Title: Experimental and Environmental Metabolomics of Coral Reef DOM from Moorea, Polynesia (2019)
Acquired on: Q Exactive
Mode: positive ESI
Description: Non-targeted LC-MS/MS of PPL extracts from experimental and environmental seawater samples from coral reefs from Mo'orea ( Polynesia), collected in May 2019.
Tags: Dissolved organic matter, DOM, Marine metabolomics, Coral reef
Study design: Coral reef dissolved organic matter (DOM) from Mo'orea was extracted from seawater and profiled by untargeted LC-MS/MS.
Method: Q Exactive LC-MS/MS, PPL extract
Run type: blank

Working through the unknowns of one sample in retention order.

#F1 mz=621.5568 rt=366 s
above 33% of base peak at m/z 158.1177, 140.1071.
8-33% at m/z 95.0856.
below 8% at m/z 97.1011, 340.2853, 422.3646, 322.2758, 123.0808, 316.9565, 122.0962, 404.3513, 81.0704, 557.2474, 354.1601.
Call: Formula candidates: C38H73N2O4+ (91% of fragment height). Under C38H73N2O4+: fragments: 340.2853 C20H38NO3+, 158.1177 C8H16NO2+, 140.1071 C8H14NO+, 97.1011 C7H13+, 95.0856 C7H11+.

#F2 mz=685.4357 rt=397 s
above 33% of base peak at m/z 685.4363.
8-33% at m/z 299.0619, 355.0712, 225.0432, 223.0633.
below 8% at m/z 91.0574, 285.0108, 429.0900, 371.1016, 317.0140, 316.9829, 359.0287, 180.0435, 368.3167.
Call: Likely siloxane background ion.

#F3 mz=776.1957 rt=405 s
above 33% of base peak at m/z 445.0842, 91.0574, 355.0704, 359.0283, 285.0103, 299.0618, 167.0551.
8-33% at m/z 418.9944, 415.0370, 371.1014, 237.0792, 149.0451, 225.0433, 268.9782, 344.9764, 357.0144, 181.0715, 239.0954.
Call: Likely siloxane background ion.

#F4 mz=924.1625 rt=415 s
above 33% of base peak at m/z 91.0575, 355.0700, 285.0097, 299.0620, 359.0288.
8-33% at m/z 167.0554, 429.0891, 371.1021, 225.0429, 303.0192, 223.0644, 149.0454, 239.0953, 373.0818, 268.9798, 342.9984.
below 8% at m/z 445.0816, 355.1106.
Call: Likely siloxane background ion.
